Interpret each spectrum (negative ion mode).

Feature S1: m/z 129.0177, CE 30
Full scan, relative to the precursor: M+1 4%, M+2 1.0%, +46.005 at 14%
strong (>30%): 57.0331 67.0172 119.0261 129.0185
Tentative composition C5H5O4-. RT 4.2 min.
Fragment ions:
- 57.0331 C3H5O- (loss of C2O3)
- 67.0172 C4H3O- (loss of CH2O3)
- 129.0185 precursor

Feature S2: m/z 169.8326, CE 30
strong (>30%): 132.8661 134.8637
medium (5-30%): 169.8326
Reads as inorganic or metal-containing ion. This scan alone may not settle the call. RT 4.2 min.

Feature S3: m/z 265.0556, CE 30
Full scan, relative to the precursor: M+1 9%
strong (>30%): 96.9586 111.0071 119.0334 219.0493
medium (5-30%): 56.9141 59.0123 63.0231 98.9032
Neutral losses: CH2O2 to 219.0493. Fragments with one fitting formula: 59.0123 C2H3O2-. Tentative formulas, best first: C10H17O4S2- (score 0.40, explains 79%). RT 4.2 min.

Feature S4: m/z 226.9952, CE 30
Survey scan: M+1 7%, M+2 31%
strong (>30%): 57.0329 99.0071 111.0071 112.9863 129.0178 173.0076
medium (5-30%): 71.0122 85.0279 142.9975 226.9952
Likely formula C6H9ClO7 ([M-H]-, ion C6H8ClO7-). RT 4.2 min.
Fragment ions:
- 57.0329 C3H5O-
- 71.0122 C3H3O2-
- 85.0279 C4H5O2-
- 99.0071 C4H3O3-
- 111.0071 C5H3O3-
- 112.9863 C4HO4-
- 129.0178 C5H5O4- (loss of CH3ClO3)
- 142.9975 C5H3O5- (loss of CH5ClO2)
- 173.0076 C6H5O6- (loss of H3ClO)
- 226.9952 precursor
Chance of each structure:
- O=C1OC(C(O)CO)C2(O)OC12O as [M+Cl]- (0.08)
- 5-[(1S)-1,2-dihydroxyethyl]-4-hydroperoxyoxolane-2,3-dione, O=C1OC(C(O)CO)C(OO)C1=O as [M+Cl]- (0.07)
- 5-[(1S)-1,2-dihydroxyethyl]-3,3-dihydroxyoxolane-2,4-dione, O=C1OC(C(O)CO)C(=O)C1(O)O as [M+Cl]- (0.06)
- O=C(O)C(O)C(O)C(Cl)C(O)C(=O)O as [M-H]- (in silico) (0.04)
- not listed (0.75)

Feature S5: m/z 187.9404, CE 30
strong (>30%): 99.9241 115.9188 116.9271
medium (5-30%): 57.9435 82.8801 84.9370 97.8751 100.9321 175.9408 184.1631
Reads as inorganic or metal-containing ion. RT 4.2 min.

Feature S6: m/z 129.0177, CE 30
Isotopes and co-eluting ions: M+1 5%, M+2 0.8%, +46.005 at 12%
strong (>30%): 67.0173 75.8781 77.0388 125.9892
Ion formula C5H5O4-; adduct and structure open. This scan alone may not settle the call. Some main peaks are unassigned, so the spectrum may be mixed. RT 4.2 min.

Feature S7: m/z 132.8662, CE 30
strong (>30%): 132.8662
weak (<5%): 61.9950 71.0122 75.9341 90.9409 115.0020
No confident match or formula. RT 4.2 min.

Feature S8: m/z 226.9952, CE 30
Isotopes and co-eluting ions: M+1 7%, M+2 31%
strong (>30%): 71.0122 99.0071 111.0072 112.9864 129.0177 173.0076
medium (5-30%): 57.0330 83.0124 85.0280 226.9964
Likely formula C6H9ClO7 ([M-H]-, ion C6H8ClO7-). RT 4.3 min.
Fragment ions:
- 57.0330 C3H5O-
- 71.0122 C3H3O2-
- 83.0124 C4H3O2-
- 85.0280 C4H5O2-
- 99.0071 C4H3O3-
- 111.0072 C5H3O3-
- 112.9864 C4HO4-
- 129.0177 C5H5O4- (loss of CH3ClO3)
- 173.0076 C6H5O6- (loss of H3ClO)
- 226.9964 precursor
Chance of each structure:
- O=C1OC(C(O)CO)C2(O)OC12O as [M+Cl]- (0.08)
- 5-[(1S)-1,2-dihydroxyethyl]-4-hydroperoxyoxolane-2,3-dione, O=C1OC(C(O)CO)C(OO)C1=O as [M+Cl]- (0.07)
- 5-[(1S)-1,2-dihydroxyethyl]-3,3-dihydroxyoxolane-2,4-dione, O=C1OC(C(O)CO)C(=O)C1(O)O as [M+Cl]- (0.06)
- O=C(O)C(O)C(O)C(Cl)C(O)C(=O)O as [M-H]- (in silico) (0.04)
- not listed (0.75)

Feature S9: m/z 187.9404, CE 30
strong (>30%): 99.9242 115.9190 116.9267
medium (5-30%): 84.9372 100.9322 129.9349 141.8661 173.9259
Reads as inorganic or metal-containing ion. RT 4.3 min.

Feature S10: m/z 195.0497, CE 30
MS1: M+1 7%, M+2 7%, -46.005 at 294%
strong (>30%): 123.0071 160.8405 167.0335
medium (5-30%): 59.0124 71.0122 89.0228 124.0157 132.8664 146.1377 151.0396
Tentative composition C6H11O7-. RT 4.3 min.

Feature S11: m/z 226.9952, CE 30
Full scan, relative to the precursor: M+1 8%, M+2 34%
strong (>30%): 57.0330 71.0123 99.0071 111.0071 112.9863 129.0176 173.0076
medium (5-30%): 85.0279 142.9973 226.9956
Likely formula C6H9ClO7 ([M-H]-, ion C6H8ClO7-). RT 4.3 min.
Fragment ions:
- 57.0330 C3H5O-
- 71.0123 C3H3O2-
- 85.0279 C4H5O2-
- 99.0071 C4H3O3-
- 111.0071 C5H3O3-
- 112.9863 C4HO4-
- 129.0176 C5H5O4- (loss of CH3ClO3)
- 142.9973 C5H3O5- (loss of CH5ClO2)
- 173.0076 C6H5O6- (loss of H3ClO)
- 226.9956 precursor
Chance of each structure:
- O=C1OC(C(O)CO)C2(O)OC12O as [M+Cl]- (0.08)
- 5-[(1S)-1,2-dihydroxyethyl]-4-hydroperoxyoxolane-2,3-dione, O=C1OC(C(O)CO)C(OO)C1=O as [M+Cl]- (0.07)
- 5-[(1S)-1,2-dihydroxyethyl]-3,3-dihydroxyoxolane-2,4-dione, O=C1OC(C(O)CO)C(=O)C1(O)O as [M+Cl]- (0.06)
- O=C(O)C(O)C(O)C(Cl)C(O)C(=O)O as [M-H]- (in silico) (0.04)
- not listed (0.75)

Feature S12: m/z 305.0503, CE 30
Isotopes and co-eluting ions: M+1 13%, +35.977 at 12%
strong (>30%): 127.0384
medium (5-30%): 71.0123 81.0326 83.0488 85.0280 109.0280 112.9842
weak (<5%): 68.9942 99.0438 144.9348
Tentatively Quinic acid, O=C(O)C1(O)CC(O)C(O)C(O)C1 (C7H12O6, [M+CF3COO]-). This ion alone may not settle the call. RT 4.3 min.
Fragment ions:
- 81.0326 C5H5O-
- 83.0488 C5H7O-
- 99.0438 C5H7O2-
- 112.9842 C2F3O2-

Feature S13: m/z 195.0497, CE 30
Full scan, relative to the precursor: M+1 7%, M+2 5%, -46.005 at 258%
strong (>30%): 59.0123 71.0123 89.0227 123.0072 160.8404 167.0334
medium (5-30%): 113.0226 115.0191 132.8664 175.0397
Tentative composition C6H11O7-. RT 4.3 min.
Fragment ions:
- 59.0123 C2H3O2-
- 71.0123 C3H3O2-
- 89.0227 C3H5O3-
- 113.0226 C5H5O3- (loss of CH6O4)

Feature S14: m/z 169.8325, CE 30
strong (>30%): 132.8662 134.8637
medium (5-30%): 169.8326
Reads as inorganic or metal-containing ion. This scan alone may not settle the call. RT 4.3 min.

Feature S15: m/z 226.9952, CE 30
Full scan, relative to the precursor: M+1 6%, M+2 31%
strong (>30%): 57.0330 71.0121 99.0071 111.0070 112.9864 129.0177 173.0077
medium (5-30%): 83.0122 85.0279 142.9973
Likely formula C6H9ClO7 ([M-H]-, ion C6H8ClO7-). RT 4.4 min.
Fragment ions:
- 57.0330 C3H5O-
- 71.0121 C3H3O2-
- 83.0122 C4H3O2-
- 85.0279 C4H5O2-
- 99.0071 C4H3O3-
- 111.0070 C5H3O3-
- 112.9864 C4HO4-
- 129.0177 C5H5O4- (loss of CH3ClO3)
- 142.9973 C5H3O5- (loss of CH5ClO2)
- 173.0077 C6H5O6- (loss of H3ClO)
Chance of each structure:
- O=C1OC(C(O)CO)C2(O)OC12O as [M+Cl]- (0.08)
- 5-[(1S)-1,2-dihydroxyethyl]-4-hydroperoxyoxolane-2,3-dione, O=C1OC(C(O)CO)C(OO)C1=O as [M+Cl]- (0.07)
- 5-[(1S)-1,2-dihydroxyethyl]-3,3-dihydroxyoxolane-2,4-dione, O=C1OC(C(O)CO)C(=O)C1(O)O as [M+Cl]- (0.06)
- O=C(O)C(O)C(O)C(Cl)C(O)C(=O)O as [M-H]- (in silico) (0.04)
- not listed (0.75)

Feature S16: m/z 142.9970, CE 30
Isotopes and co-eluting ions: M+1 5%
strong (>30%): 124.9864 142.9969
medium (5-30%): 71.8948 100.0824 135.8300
Tentative composition C5H3O5-. RT 4.4 min.

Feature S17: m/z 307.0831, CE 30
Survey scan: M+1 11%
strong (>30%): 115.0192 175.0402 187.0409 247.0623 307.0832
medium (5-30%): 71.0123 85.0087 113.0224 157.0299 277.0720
Neutral losses: CH2O to 277.0720, C2H4O2 to 247.0623, C5H8O4 to 175.0402. Fragments with one fitting formula: 71.0123 C3H3O2-. Tentative formulas, best first: C12H19O7S- (score 0.20, explains 95%). RT 4.4 min.

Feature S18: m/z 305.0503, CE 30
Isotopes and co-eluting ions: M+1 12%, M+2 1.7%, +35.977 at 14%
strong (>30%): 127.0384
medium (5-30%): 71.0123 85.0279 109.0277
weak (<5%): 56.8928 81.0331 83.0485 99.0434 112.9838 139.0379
Tentative composition C9H12F3O8-. This ion alone may not settle the call. RT 4.4 min.
Fragment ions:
- 83.0485 C5H7O-

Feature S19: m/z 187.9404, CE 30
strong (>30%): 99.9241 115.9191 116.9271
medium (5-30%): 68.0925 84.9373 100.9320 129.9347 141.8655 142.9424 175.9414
Reads as inorganic or metal-containing ion. RT 4.4 min.

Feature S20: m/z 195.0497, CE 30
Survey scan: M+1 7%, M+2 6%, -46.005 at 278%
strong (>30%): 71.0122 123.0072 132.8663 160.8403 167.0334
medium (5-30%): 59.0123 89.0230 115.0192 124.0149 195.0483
Tentative composition C6H11O7-. RT 4.4 min.

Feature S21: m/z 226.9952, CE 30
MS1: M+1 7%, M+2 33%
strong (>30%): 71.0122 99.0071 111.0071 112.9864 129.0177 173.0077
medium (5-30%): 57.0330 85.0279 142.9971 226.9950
Likely formula C6H9ClO7 ([M-H]-, ion C6H8ClO7-). RT 4.4 min.
Fragment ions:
- 57.0330 C3H5O-
- 71.0122 C3H3O2-
- 85.0279 C4H5O2-
- 99.0071 C4H3O3-
- 111.0071 C5H3O3-
- 112.9864 C4HO4-
- 129.0177 C5H5O4- (loss of CH3ClO3)
- 142.9971 C5H3O5- (loss of CH5ClO2)
- 173.0077 C6H5O6- (loss of H3ClO)
- 226.9950 precursor
Chance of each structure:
- O=C1OC(C(O)CO)C2(O)OC12O as [M+Cl]- (0.08)
- 5-[(1S)-1,2-dihydroxyethyl]-4-hydroperoxyoxolane-2,3-dione, O=C1OC(C(O)CO)C(OO)C1=O as [M+Cl]- (0.07)
- 5-[(1S)-1,2-dihydroxyethyl]-3,3-dihydroxyoxolane-2,4-dione, O=C1OC(C(O)CO)C(=O)C1(O)O as [M+Cl]- (0.06)
- O=C(O)C(O)C(O)C(Cl)C(O)C(=O)O as [M-H]- (in silico) (0.04)
- not listed (0.75)

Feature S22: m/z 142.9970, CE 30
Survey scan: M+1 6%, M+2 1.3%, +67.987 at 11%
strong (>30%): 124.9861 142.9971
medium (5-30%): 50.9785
Tentative composition C5H3O5-. This scan alone may not settle the call. RT 4.4 min.

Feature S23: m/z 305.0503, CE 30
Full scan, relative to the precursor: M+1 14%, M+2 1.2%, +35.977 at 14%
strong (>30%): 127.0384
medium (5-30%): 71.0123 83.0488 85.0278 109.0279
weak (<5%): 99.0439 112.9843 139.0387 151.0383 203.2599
Tentative composition C9H12F3O8-. This ion alone may not settle the call. RT 4.4 min.
Fragment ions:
- 83.0488 C5H7O-

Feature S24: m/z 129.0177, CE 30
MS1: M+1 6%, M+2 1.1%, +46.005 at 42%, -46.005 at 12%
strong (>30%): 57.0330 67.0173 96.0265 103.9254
Tentative composition C5H5O4-. RT 4.5 min.
Fragment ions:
- 57.0330 C3H5O- (loss of C2O3)
- 67.0173 C4H3O- (loss of CH2O3)

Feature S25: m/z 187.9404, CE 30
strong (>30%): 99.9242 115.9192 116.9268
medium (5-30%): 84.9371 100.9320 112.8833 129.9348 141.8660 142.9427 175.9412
Reads as inorganic or metal-containing ion. RT 4.5 min.

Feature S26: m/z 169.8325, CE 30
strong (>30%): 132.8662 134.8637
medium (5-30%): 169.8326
Reads as inorganic or metal-containing ion. This scan alone may not settle the call. RT 4.5 min.

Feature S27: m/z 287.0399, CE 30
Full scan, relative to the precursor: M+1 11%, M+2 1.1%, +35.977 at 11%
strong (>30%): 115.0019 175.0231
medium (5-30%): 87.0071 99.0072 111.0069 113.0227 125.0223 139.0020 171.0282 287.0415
Likely formula C11H12O9 ([M-H]-, ion C11H11O9-). RT 4.5 min.
Fragment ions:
- 87.0071 C3H3O3-
- 99.0072 C4H3O3-
- 111.0069 C5H3O3-
- 113.0227 C5H5O3-
- 115.0019 C4H3O4-
- 125.0223 C6H5O3-
- 171.0282 C7H7O5-
- 175.0231 C6H7O6-

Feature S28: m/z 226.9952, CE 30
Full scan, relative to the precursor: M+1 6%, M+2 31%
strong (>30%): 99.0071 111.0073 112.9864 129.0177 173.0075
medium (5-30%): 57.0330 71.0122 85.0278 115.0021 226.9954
Likely formula C6H9ClO7 ([M-H]-, ion C6H8ClO7-). RT 4.5 min.
Fragment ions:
- 57.0330 C3H5O-
- 71.0122 C3H3O2-
- 85.0278 C4H5O2-
- 99.0071 C4H3O3-
- 111.0073 C5H3O3-
- 112.9864 C4HO4-
- 115.0021 C4H3O4-
- 129.0177 C5H5O4- (loss of CH3ClO3)
- 173.0075 C6H5O6- (loss of H3ClO)
- 226.9954 precursor
Chance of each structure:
- O=C1OC(C(O)CO)C2(O)OC12O as [M+Cl]- (0.08)
- 5-[(1S)-1,2-dihydroxyethyl]-4-hydroperoxyoxolane-2,3-dione, O=C1OC(C(O)CO)C(OO)C1=O as [M+Cl]- (0.07)
- 5-[(1S)-1,2-dihydroxyethyl]-3,3-dihydroxyoxolane-2,4-dione, O=C1OC(C(O)CO)C(=O)C1(O)O as [M+Cl]- (0.06)
- O=C(O)C(O)C(O)C(Cl)C(O)C(=O)O as [M-H]- (in silico) (0.04)
- not listed (0.75)

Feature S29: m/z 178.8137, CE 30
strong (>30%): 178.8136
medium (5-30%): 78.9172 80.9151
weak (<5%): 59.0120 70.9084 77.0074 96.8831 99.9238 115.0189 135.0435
Reads as inorganic or metal-containing ion. RT 4.5 min.

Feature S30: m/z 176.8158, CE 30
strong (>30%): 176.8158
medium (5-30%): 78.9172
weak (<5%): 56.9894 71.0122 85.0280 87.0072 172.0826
Unknown. RT 4.5 min.

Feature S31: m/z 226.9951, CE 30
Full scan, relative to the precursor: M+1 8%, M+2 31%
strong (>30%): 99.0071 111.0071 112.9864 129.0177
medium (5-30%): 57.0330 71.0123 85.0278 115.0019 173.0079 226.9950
Likely formula C6H9ClO7 ([M-H]-, ion C6H8ClO7-). RT 4.5 min.
Fragment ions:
- 57.0330 C3H5O-
- 71.0123 C3H3O2-
- 85.0278 C4H5O2-
- 99.0071 C4H3O3-
- 111.0071 C5H3O3-
- 112.9864 C4HO4-
- 115.0019 C4H3O4-
- 129.0177 C5H5O4- (loss of CH3ClO3)
- 173.0079 C6H5O6- (loss of H3ClO)
- 226.9950 precursor
Chance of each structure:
- O=C1OC(C(O)CO)C2(O)OC12O as [M+Cl]- (0.08)
- 5-[(1S)-1,2-dihydroxyethyl]-4-hydroperoxyoxolane-2,3-dione, O=C1OC(C(O)CO)C(OO)C1=O as [M+Cl]- (0.07)
- 5-[(1S)-1,2-dihydroxyethyl]-3,3-dihydroxyoxolane-2,4-dione, O=C1OC(C(O)CO)C(=O)C1(O)O as [M+Cl]- (0.06)
- O=C(O)C(O)C(O)C(Cl)C(O)C(=O)O as [M-H]- (in silico) (0.04)
- not listed (0.75)

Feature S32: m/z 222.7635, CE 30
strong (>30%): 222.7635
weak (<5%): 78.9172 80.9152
Reads as inorganic or metal-containing ion. RT 4.5 min.

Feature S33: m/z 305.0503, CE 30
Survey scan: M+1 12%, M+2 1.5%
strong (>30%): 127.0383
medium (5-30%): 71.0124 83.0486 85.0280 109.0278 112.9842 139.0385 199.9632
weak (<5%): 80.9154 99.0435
Tentative composition C11H13O10-. This ion alone may not settle the call. RT 4.5 min.
Fragment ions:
- 71.0124 C3H3O2-
- 83.0486 C5H7O-
- 85.0280 C4H5O2-
- 109.0278 C6H5O2-
- 127.0383 C6H7O3-
- 139.0385 C7H7O3-

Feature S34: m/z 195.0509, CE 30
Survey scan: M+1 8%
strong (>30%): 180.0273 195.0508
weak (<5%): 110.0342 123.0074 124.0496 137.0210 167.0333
Tentatively 1,7-dimethyluric acid, Cn1c(=O)[nH]c2[nH]c(=O)n(C)c2c1=O (C7H8N4O3, [M-H]-). RT 4.6 min.
Fragment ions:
- 110.0342 C4H4N3O- (loss of C3H3NO2)
- 195.0508 precursor
Chance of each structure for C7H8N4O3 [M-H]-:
- 1,7-dimethyluric acid, Cn1c(=O)[nH]c2[nH]c(=O)n(C)c2c1=O (0.58)
- 6,8-dihydroxy-3,7-dimethylpurin-2-one, Cn1c(=O)[nH]c(=O)c2c1[nH]c(=O)n2C (0.07)
- 1,3-dimethyluric acid, Cn1c(=O)c2[nH]c(=O)[nH]c2n(C)c1=O (0.05)
- not listed (0.30)

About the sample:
Sample origin: Homo sapiens
Instrument: Thermo Q Exactive Plus Orbitrap
Method: HILIC, negative mode
Time: time point 7
Material: jejunum lumen supernatant
Sample: factor: Time point 7
Data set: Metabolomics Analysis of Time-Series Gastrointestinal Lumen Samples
